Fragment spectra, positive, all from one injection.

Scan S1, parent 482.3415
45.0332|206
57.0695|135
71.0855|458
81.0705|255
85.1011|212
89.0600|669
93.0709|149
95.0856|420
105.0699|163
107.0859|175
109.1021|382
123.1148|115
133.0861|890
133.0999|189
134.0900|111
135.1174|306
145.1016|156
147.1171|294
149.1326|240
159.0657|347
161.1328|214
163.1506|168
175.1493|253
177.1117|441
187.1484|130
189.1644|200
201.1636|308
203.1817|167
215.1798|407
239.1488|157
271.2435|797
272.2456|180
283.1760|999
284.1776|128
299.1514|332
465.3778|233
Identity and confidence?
Best ion formula, uncertain: C27H48NO6+. Class: Prenol lipids. This scan alone may not settle the call. (p = 0.87). Elutes at 597 s.

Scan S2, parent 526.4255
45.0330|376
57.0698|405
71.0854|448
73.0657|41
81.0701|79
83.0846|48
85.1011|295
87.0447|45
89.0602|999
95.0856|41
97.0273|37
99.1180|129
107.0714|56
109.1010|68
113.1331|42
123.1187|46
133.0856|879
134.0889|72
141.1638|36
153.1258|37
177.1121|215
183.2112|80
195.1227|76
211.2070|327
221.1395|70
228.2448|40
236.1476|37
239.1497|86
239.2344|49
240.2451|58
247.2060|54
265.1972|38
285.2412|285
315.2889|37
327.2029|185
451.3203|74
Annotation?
[M+NH4]+ of C27H56O8; a weak lead is CCCCCCCCCCCCCOCCOCCOCCOCCOCCOCCOCCO or something close to it. Class: Organooxygen compounds. (p = 0.63). Elutes at 596 s.
Candidates for C27H56O8 [M+NH4]+, with the chance of each: CCCCCCCCCCCCCOCCOCCOCCOCCOCCOCCOCCO 0.63; CC(C)CCCCCCCCCCOCCOCCOCCOCCOCCOCCOCCO 0.04; not listed 0.33

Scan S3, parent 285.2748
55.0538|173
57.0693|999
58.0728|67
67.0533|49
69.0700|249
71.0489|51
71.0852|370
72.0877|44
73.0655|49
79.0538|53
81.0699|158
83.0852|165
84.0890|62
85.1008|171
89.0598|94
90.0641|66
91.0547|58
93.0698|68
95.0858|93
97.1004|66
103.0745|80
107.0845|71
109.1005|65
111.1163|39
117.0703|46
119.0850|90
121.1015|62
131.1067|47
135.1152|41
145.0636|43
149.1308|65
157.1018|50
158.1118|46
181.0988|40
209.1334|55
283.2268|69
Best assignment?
Fragment formulas: 71.0852 C5H11+, 69.0700 C5H9+, 57.0693 C4H9+, 55.0538 C4H7+. [M+H]+ of C18H36O2; probably stearic acid, CCCCCCCCCCCCCCCCCC(=O)O or a near isomer. (p = 0.79). Elutes at 659 s.
Candidates for C18H36O2 [M+H]+, with the chance of each: stearic acid, CCCCCCCCCCCCCCCCCC(=O)O 0.50; ethyl hexadecanoate, CCCCCCCCCCCCCCCC(=O)OCC 0.06; not listed 0.44

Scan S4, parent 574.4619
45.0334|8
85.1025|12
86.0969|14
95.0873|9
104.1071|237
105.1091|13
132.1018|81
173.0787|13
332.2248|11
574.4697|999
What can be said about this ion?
Main product ions: 132.1018 C6H14NO2+, 104.1071 C5H14NO+, 86.0969 C5H12N+. [M+H]+ of C32H63NO7; a weak lead is CCCCCCCCCCCCCCCCCCCCCC(=O)OCC(O)COC(OCC[N+](C)(C)C)C(=O)[O-] or something close to it. (p = 0.51). Elutes at 603 s.
Candidates for C32H63NO7 [M+H]+, with the chance of each: CCCCCCCCCCCCCCCCCCCCCC(=O)OCC(O)COC(OCC[N+](C)(C)C)C(=O)[O-] 0.51; not listed 0.49

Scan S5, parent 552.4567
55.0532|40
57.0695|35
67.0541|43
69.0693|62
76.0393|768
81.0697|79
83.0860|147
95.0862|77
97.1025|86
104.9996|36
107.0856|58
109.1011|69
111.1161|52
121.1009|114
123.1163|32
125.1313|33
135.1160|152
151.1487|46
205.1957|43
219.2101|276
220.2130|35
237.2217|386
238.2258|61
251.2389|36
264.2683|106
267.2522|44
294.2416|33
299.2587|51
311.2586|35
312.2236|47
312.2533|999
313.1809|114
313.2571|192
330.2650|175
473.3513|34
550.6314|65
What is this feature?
Fragment formulas: 312.2533 C18H34NO3+, 76.0393 C2H6NO2+. [M+H]+ of C33H61NO5; a weak lead is CC(C)CCCCCCCC=CCCC(=O)OC(CCCCCCCCCCC(C)C)CC(=O)NCC(=O)O or something close to it. Class: Carboxylic acids and derivatives. (p = 0.50). Elutes at 708 s.
Candidates for C33H61NO5 [M+H]+, with the chance of each: CC(C)CCCCCCCC=CCCC(=O)OC(CCCCCCCCCCC(C)C)CC(=O)NCC(=O)O 0.18; 2-[8-[(Z)-pentadec-9-enoyl]oxyhexadecanoylamino]acetic acid, CCCCCC=CCCCCCCCC(=O)OC(CCCCCCCC)CCCCCCC(=O)NCC(=O)O 0.09; not listed 0.73

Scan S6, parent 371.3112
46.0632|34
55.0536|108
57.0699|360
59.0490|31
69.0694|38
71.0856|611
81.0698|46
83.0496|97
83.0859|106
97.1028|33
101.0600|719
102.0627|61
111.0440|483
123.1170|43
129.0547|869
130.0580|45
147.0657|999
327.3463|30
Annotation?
Assigned ions: 147.0657 C6H11O4+, 129.0547 C6H9O3+, 101.0600 C5H9O2+. [M+H]+ of C22H42O4, probably Di(2-ethylhexyl) adipate, CCCCC(CC)COC(=O)CCCCC(=O)OCC(CC)CCCC. (p = 0.88). Elutes at 677 s.
Candidates for C22H42O4 [M+H]+, with the chance of each: Di(2-ethylhexyl) adipate, CCCCC(CC)COC(=O)CCCCC(=O)OCC(CC)CCCC 0.88; not listed 0.12

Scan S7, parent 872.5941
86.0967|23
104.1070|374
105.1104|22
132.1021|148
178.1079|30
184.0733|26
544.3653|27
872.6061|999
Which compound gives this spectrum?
Fragment formulas: 544.3653 C32H50NO6+, 178.1079 C7H16NO4+, 132.1021 C6H14NO2+, 104.1070 C5H14NO+, 86.0967 C5H12N+. Best ion formula, uncertain: C54H82NO8+. Elutes at 640 s.

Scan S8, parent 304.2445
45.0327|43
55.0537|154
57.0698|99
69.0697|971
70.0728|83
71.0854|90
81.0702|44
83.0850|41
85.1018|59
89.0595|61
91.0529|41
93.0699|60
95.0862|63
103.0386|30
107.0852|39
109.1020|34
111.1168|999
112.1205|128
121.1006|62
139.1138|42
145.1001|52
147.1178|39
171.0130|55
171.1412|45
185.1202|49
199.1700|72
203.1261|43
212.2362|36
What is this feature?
[M+NH4]+ of C16H30O4; best candidate, uncertain: 2,2,4-Trimethyl-1,3-pentadienol diisobutyrate, CC(C)C(=O)OCC(C)(C)C(OC(=O)C(C)C)C(C)C. This scan alone may not settle the call. (p = 0.56). Elutes at 590 s.
Candidates for C16H30O4 [M+NH4]+, with the chance of each: 2,2,4-Trimethyl-1,3-pentadienol diisobutyrate, CC(C)C(=O)OCC(C)(C)C(OC(=O)C(C)C)C(C)C 0.56; (3-butanoyloxy-2,2,4-trimethylpentyl) butanoate, CCCC(=O)OCC(C)(C)C(OC(=O)CCC)C(C)C 0.03; not listed 0.41

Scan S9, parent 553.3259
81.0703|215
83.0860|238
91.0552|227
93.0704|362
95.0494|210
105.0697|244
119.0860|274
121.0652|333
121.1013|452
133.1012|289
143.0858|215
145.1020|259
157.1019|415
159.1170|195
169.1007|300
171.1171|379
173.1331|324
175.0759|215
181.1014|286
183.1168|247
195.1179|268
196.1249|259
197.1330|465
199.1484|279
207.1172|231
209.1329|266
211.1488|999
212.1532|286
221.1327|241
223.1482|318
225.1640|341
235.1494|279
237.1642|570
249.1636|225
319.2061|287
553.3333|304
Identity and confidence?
Small ions: 173.1331 C13H17+, 171.1171 C13H15+, 169.1007 C13H13+, 157.1019 C12H13+, 133.1012 C10H13+, 121.1013 C9H13+, 121.0652 C8H9O+, 93.0704 C7H9+. Formula: undetermined. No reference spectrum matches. Elutes at 613 s.

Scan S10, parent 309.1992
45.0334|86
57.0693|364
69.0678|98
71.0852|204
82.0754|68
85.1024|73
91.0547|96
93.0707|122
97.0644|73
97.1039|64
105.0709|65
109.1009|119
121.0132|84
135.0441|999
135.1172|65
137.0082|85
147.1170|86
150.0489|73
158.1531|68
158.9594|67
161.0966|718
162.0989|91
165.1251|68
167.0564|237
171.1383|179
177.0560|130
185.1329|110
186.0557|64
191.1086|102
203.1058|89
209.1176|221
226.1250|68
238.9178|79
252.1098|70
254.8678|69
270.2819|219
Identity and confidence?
Small ions: 147.1170 C11H15+, 135.1172 C10H15+, 109.1009 C8H13+, 93.0707 C7H9+, 91.0547 C7H7+, 71.0852 C5H11+, 57.0693 C4H9+, 45.0334 C2H5O+. Formula: undetermined. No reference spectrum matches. Elutes at 589 s.

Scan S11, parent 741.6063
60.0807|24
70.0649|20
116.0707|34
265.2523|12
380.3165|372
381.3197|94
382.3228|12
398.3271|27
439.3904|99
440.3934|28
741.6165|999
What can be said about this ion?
Small ions: 116.0707 C5H10NO2+, 70.0649 C4H8N+, 60.0807 C3H10N+. Formula: undetermined. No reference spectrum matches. Elutes at 631 s.

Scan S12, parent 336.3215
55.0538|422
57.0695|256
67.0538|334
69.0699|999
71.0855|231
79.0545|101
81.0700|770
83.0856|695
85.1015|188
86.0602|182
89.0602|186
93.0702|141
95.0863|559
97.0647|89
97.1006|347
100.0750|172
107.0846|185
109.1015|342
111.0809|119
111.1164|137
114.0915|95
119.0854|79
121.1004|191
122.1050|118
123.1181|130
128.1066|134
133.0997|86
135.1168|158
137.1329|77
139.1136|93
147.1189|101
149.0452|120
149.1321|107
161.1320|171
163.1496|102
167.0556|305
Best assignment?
Main product ions: 97.1006 C7H13+, 95.0863 C7H11+, 83.0856 C6H11+, 81.0700 C6H9+, 69.0699 C5H9+, 55.0538 C4H7+. A weak lead: FA 22:2 amide, C22H41NO, [M+H]+. (p = 0.89). Elutes at 592 s.

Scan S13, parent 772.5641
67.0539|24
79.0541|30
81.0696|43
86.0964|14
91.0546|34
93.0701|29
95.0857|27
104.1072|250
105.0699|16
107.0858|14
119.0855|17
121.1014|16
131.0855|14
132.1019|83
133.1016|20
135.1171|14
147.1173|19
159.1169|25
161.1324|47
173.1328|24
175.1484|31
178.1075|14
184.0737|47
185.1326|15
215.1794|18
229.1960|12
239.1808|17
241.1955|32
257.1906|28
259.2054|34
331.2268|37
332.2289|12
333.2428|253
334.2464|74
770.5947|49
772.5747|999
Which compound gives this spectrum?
Best ion formula, uncertain: C46H78NO8+. Elutes at 638 s.

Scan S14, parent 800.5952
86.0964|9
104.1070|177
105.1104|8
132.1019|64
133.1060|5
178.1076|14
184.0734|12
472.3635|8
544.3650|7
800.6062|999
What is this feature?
Fragment formulas: 178.1076 C7H16NO4+, 132.1019 C6H14NO2+, 104.1070 C5H14NO+. Best ion formula, uncertain: C48H82NO8+. Elutes at 647 s.

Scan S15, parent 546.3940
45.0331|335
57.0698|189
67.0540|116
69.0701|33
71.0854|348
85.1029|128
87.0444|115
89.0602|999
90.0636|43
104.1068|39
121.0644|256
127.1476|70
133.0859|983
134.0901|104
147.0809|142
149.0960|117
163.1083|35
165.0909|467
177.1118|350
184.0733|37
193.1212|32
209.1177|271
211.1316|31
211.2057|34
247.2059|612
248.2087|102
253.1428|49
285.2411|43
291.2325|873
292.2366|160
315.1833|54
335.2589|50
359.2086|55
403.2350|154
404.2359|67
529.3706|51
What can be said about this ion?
Fragments: 291.2325 C19H31O2+, 247.2059 C17H27O+. [M+NH4]+ of C29H52O8; a weak lead is CCCCCCCCCc1ccc(OCCOCCOCCOCCOCCOCCOCCO)cc1 or something close to it. (p = 0.52). Elutes at 588 s.
Candidates for C29H52O8 [M+NH4]+, with the chance of each: CCCCCCCCCc1ccc(OCCOCCOCCOCCOCCOCCOCCO)cc1 0.22; CCCCCCC(C)(C)c1ccc(OCCOCCOCCOCCOCCOCCOCCO)cc1 0.18; not listed 0.60

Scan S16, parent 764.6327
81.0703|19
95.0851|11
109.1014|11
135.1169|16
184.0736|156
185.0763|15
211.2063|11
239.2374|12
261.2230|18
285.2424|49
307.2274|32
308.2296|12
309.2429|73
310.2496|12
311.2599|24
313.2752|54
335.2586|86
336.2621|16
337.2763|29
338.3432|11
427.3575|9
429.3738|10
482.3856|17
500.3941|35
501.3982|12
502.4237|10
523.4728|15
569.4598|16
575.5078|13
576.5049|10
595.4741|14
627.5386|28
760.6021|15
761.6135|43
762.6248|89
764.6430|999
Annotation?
Small ions: 135.1169 C10H15+, 109.1014 C8H13+, 95.0851 C7H11+, 81.0703 C6H9+. Formula: undetermined. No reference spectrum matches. Elutes at 684 s.

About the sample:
Organism: Taonia atomaria
Mass spectrometer: LCMS q-Tof
Preparation in this study: Fronds dipped 5 s in methanol; UHPLC (Kinetex phenylhexyl) with Bruker QToF Impact II, positive ESI; XCMS processing.
Study design: Surface metabolome of the brown alga Taonia atomaria was monitored monthly from February to July 2017 at five Mediterranean sites with different trace metal contamination. The study relates surface metabolite profiles to season, site, and environmental parameters such as temperature and copper.
Extract: methanol, 5 s dip
Material: algal surface extract
Dataset: Taonia atomaria surface metabolome 2017 monitoring
